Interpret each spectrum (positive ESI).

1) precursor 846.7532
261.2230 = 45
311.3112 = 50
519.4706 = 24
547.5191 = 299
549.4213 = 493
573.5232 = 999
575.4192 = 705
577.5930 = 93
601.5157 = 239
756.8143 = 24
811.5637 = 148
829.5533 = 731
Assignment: C53H100NO6+; most likely C53H96O6 as [M+NH4]+. No structure assigned. Much of the strong signal is not assigned to this ion. Elutes at 1945 s.

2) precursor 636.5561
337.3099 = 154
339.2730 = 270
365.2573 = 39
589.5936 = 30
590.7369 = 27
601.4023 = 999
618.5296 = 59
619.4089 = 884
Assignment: Tentative composition C39H74NO5+. This scan alone may not settle the call. Much of the strong signal is not assigned to this ion. Elutes at 1991 s.

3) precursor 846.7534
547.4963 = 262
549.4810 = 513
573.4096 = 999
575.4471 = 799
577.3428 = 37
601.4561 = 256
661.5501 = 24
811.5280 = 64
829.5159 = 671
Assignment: Tentative composition C53H100NO6+. This scan alone may not settle the call. Much of the strong signal is not assigned to this ion. Elutes at 2016 s.

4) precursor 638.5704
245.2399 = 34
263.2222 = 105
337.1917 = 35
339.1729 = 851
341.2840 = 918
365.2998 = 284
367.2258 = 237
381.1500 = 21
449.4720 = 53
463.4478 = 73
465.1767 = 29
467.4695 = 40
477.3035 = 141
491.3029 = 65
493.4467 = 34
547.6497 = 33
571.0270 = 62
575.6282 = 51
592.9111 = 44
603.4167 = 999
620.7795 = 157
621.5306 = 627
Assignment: Tentative composition C39H76NO5+. This scan alone may not settle the call. Elutes at 2077 s.

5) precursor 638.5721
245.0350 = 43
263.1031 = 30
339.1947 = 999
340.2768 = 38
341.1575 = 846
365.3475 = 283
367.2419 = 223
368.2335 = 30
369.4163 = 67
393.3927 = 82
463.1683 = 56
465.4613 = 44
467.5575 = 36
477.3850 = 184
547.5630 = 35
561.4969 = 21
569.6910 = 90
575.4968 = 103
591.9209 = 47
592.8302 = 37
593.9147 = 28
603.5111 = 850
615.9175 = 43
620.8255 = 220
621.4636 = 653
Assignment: Tentative composition C39H76NO5+. This scan alone may not settle the call. Much of the strong signal is not assigned to this ion. Elutes at 1950 s.

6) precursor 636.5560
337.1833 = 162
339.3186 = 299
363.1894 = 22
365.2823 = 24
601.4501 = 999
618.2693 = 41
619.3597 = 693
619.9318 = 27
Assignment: Tentative composition C39H74NO5+. Much of the strong signal is not assigned to this ion. Elutes at 2050 s.

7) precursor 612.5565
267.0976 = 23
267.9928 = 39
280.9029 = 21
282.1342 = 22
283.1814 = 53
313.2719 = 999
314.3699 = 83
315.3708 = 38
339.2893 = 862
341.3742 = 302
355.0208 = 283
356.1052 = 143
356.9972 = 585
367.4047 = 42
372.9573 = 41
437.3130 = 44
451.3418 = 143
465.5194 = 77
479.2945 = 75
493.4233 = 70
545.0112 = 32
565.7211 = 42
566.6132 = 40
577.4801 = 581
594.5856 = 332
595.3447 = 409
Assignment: Tentative composition C37H74NO5+. Elutes at 1959 s.

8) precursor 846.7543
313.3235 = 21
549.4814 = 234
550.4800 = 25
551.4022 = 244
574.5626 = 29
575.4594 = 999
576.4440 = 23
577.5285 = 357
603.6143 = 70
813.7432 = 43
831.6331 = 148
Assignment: Tentative composition C53H100NO6+. This scan alone may not settle the call. Elutes at 2065 s.

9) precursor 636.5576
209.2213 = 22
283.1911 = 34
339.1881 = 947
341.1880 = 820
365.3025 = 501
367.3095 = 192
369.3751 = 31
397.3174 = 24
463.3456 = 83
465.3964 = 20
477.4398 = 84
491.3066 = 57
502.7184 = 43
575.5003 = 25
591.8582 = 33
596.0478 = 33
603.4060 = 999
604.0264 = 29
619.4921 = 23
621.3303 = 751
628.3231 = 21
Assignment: Tentative composition C39H74NO5+. Much of the strong signal is not assigned to this ion. Elutes at 2015 s.

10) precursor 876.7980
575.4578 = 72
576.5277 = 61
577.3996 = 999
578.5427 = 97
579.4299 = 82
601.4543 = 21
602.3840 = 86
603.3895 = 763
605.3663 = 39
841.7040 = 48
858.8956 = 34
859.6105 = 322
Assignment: Tentative composition C55H106NO6+. This scan alone may not settle the call. Much of the strong signal is not assigned to this ion. Elutes at 2044 s.

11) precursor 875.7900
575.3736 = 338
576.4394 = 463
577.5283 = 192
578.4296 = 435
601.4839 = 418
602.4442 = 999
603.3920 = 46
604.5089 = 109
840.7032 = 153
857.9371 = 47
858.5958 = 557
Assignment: Tentative composition C55H104NO6+. The selected precursor is its M+1 isotope peak. Elutes at 1935 s.

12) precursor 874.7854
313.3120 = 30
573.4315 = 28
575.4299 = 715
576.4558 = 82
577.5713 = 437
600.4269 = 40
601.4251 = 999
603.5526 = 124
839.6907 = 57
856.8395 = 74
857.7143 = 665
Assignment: Tentative composition C55H104NO6+. This scan alone may not settle the call. Much of the strong signal is not assigned to this ion. Elutes at 2031 s.

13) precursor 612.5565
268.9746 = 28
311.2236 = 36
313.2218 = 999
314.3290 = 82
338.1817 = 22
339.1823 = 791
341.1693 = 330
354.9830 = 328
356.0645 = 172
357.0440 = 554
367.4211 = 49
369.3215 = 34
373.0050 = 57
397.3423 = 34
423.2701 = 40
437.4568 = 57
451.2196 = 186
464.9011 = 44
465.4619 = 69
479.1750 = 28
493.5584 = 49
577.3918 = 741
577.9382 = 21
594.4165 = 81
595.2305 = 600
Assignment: Tentative composition C37H74NO5+. This scan alone may not settle the call. Much of the strong signal is not assigned to this ion. Elutes at 2025 s.

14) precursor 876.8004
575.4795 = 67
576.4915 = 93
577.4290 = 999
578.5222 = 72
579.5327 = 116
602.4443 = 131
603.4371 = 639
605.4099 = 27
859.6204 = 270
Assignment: Tentative composition C55H106NO6+. This scan alone may not settle the call. Much of the strong signal is not assigned to this ion. Elutes at 1979 s.

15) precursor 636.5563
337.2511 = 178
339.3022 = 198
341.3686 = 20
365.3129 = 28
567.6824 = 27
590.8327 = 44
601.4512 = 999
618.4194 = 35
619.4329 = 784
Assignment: Tentative composition C39H74NO5+. This scan alone may not settle the call. Much of the strong signal is not assigned to this ion. Elutes at 1986 s.

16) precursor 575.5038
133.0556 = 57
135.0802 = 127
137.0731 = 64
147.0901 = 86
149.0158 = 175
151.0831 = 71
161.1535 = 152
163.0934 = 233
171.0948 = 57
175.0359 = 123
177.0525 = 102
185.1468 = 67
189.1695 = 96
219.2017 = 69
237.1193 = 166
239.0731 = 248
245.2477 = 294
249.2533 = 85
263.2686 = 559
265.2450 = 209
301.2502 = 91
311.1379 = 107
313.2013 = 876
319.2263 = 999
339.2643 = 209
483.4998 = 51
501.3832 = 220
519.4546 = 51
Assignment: Tentative composition C37H67O4+. Much of the strong signal is not assigned to this ion. Elutes at 2049 s.

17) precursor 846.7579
549.5341 = 251
551.4532 = 356
574.6570 = 26
575.5023 = 999 [C37H67O4+]
577.4329 = 354
603.6228 = 94
813.6755 = 23
830.9499 = 23
831.7413 = 132
Assignment: Tentative composition C53H100NO6+. Elutes at 1999 s.

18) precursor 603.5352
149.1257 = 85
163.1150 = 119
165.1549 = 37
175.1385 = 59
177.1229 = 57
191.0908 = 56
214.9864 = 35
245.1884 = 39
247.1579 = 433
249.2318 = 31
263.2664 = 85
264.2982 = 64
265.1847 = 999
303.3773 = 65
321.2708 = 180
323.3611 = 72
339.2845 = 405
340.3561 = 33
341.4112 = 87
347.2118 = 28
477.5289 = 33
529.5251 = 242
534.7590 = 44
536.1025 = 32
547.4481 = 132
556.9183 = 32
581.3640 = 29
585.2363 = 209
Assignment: Tentative composition C39H71O4+. Much of the strong signal is not assigned to this ion. Elutes at 1990 s.

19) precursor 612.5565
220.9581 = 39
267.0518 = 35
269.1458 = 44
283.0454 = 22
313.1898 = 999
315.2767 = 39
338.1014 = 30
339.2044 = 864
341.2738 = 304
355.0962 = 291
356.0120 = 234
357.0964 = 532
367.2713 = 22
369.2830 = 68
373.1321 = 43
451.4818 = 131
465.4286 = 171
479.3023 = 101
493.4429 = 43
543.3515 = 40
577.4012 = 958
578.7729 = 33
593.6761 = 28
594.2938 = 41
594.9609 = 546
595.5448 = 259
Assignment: Tentative composition C37H74NO5+. This scan alone may not settle the call. Much of the strong signal is not assigned to this ion. Elutes at 2095 s.

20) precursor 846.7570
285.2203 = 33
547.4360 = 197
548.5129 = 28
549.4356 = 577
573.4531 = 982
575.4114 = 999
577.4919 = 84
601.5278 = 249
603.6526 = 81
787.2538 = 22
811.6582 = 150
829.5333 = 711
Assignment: Tentative composition C53H100NO6+. Much of the strong signal is not assigned to this ion. Elutes at 2053 s.

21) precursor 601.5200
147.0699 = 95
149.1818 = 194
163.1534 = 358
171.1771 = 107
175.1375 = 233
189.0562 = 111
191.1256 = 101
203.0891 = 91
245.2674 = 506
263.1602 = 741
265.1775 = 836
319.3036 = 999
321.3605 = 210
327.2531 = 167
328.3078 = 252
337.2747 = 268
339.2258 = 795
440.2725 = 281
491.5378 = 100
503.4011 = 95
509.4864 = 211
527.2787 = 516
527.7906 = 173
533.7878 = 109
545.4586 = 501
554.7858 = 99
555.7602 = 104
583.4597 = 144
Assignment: Tentative composition C39H69O4+. Much of the strong signal is not assigned to this ion. Elutes at 2027 s.

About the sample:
Sample origin: Mus musculus
Acquired on: LTQ-FT Thermo Scientific
Preparation in this study: Lipid droplets isolated from mouse liver, lipids extracted, diluted 1:50 for TG and 1:3 for phospholipids; reverse-phase C18 UHPLC (Hypersil GOLD) with positive ESI on LTQ-FT Ultra.
Sample metadata: genotype: wild type; treatment: fasted, normal chow diet; method: phospholipid positive mode LC-MS, FT-ICR; material: hepatocyte lipid droplets
Project: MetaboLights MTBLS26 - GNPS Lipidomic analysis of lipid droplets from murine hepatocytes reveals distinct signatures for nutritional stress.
